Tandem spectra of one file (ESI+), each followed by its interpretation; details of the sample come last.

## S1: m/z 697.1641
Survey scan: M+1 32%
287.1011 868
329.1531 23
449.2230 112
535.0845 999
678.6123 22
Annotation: Ranked ion formulas (unconfirmed): C34H30N2NaO13+ (87% of fragment height). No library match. RT = 38.6 min Energy setting: 35.

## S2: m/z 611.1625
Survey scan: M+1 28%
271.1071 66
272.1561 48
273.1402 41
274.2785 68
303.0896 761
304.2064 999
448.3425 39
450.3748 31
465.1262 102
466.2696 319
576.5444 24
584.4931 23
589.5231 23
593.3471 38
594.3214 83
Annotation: Composition C27H31O16+; not identified further. This scan alone may not settle the call. Some main peaks are unassigned, so the spectrum may be mixed. RT = 42.0 min Energy setting: 35.

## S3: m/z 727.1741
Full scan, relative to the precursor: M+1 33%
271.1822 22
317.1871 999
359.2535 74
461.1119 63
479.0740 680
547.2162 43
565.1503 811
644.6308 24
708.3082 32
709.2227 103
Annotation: Ranked ion formulas (unconfirmed): C30H36N2O17P+ (68% of fragment height). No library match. RT = 39.4 min Energy setting: 35.

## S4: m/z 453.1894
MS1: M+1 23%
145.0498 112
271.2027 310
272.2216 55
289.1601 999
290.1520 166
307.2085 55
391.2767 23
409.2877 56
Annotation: Ranked ion formulas (unconfirmed): C20H30N4O6P+ (77% of fragment height). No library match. RT = 39.6 min Energy setting: 35.

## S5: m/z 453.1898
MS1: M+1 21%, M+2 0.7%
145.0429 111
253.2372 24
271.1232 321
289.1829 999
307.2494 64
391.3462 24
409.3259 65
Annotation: Ranked ion formulas (unconfirmed): C18H33N2O9S+ (67% of fragment height). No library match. RT = 39.5 min Energy setting: 35.

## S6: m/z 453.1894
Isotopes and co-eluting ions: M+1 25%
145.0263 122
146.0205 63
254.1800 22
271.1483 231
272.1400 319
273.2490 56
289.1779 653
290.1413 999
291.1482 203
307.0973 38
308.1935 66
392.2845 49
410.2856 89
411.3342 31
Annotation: Ranked ion formulas (unconfirmed): C20H30N4O6P+ (76% of fragment height). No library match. RT = 39.7 min Energy setting: 35.

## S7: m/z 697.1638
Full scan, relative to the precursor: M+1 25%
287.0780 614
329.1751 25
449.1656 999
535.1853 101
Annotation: Ranked ion formulas (unconfirmed): C34H30N2NaO13+ (90% of fragment height). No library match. RT = 38.2 min Energy setting: 35.

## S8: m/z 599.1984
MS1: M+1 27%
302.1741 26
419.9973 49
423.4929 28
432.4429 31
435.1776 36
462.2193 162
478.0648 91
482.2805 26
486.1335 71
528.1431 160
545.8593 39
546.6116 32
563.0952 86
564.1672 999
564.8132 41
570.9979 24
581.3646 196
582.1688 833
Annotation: Ranked ion formulas (unconfirmed): C26H30F3N4O9+ (54% of fragment height); C28H34ClF2N2O8+ (48% of fragment height); C27H34F2N2O9P+ (48% of fragment height). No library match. RT = 41.6 min Energy setting: 35.

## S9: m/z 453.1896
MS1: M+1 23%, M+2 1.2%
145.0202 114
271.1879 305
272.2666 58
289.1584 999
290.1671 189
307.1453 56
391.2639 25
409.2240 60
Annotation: Ranked ion formulas (unconfirmed): C20H30N4O6P+ (74% of fragment height). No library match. RT = 39.6 min Energy setting: 35.

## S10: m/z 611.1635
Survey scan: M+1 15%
287.0972 999 C9H19O10+
431.2645 44
435.2050 28
447.0700 42 C24H15O9+
449.1806 306 C23H29O9+
593.3124 59
Annotation: Tentative composition C27H31O16+. This scan alone may not settle the call. Estimated probability 0.86. RT = 41.3 min Energy setting: 35.

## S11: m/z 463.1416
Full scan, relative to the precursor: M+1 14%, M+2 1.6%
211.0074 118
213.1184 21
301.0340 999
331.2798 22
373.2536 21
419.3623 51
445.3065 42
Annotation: Ranked ion formulas (unconfirmed): C22H22F3N4O2S+ (67% of fragment height). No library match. RT = 38.5 min Energy setting: 35.

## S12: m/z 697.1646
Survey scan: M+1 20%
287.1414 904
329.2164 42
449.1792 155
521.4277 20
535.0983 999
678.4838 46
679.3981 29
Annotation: Ranked ion formulas (unconfirmed): C27H39O17P2+ (79% of fragment height). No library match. RT = 38.6 min Energy setting: 35.

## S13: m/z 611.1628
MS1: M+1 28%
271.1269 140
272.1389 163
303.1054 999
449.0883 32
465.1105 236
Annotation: Composition C27H31O16+; not identified further. This scan alone may not settle the call. RT = 42.0 min Energy setting: 35.

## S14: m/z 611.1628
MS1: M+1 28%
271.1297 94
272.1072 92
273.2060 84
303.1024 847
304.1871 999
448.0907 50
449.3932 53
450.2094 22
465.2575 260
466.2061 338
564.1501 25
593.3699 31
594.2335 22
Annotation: Tentative composition C27H31O16+. This scan alone may not settle the call. RT = 42.0 min Energy setting: 35.

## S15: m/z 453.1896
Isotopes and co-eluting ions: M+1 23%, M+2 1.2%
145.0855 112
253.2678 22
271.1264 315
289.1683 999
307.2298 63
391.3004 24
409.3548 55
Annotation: No confident formula. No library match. RT = 39.6 min Energy setting: 35.

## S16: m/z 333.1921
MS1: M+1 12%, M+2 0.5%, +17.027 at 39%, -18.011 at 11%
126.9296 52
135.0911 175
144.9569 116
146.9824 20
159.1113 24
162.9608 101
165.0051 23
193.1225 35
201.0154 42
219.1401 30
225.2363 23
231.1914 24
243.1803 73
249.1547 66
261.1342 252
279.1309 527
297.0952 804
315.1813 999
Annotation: Precursor loses H2O to 315.1813. No confident formula. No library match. RT = 38.4 min Energy setting: 35.

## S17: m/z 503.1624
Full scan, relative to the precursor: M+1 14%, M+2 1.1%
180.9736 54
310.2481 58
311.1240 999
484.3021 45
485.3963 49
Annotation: Ranked ion formulas (unconfirmed): C22H28N2NaO10+ (67% of fragment height). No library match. RT = 38.9 min Energy setting: 35.

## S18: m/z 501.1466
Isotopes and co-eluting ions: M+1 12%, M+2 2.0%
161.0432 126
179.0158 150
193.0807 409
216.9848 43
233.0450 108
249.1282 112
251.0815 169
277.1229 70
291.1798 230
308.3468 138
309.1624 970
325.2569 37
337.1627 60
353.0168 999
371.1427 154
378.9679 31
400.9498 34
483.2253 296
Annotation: Ranked ion formulas (unconfirmed): C26H24F3N2O3S+ (79% of fragment height). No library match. RT = 38.5 min Energy setting: 35.

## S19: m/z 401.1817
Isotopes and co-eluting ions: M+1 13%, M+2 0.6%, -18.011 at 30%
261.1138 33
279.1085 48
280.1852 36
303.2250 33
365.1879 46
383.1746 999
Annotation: Ranked ion formulas (unconfirmed): C18H30N2O6P+ (45% of fragment height). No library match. RT = 41.7 min Energy setting: 35.

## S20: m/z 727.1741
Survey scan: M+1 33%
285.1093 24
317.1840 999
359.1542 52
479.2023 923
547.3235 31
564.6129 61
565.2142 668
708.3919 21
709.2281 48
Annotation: Ranked ion formulas (unconfirmed): C41H31N2O9S+ (71% of fragment height). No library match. RT = 39.0 min Energy setting: 35.

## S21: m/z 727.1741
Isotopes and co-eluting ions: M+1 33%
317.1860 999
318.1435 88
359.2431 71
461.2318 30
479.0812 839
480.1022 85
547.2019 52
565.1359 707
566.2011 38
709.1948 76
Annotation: Ranked ion formulas (unconfirmed): C30H36N2O17P+ (86% of fragment height). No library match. RT = 39.0 min Energy setting: 35.

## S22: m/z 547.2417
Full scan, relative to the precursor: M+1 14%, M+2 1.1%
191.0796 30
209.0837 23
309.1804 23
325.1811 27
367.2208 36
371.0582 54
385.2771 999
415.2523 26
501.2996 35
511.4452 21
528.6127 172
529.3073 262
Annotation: Ranked ion formulas (unconfirmed): C29H36N2NaO7+ (48% of fragment height). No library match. RT = 41.5 min Energy setting: 35.

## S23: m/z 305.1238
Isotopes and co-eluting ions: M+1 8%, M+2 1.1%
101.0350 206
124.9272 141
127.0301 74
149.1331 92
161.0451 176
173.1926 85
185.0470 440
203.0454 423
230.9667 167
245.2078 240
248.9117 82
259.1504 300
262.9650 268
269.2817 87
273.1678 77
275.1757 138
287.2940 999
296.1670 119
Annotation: No confident formula. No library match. RT = 40.3 min Energy setting: 35.

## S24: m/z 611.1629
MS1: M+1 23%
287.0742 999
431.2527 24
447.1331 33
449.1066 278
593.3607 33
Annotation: Tentative composition C27H31O16+. This scan alone may not settle the call. RT = 41.3 min Energy setting: 35.

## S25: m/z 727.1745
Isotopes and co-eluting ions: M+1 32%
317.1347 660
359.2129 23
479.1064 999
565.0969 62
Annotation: Ranked ion formulas (unconfirmed): C30H36N2O17P+ (90% of fragment height). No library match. RT = 38.5 min Energy setting: 35.

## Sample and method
Listed for the study as a whole: Petroselinum crispum, blank sample
MS platform: LTQ-FT (Thermo Fisher Scientific)
Sample: organism: Petroselinum crispum; tissue: shoot; treatment: cultivation shelf grown, 15N labeled
Dataset: LC-MS analysis of parsley
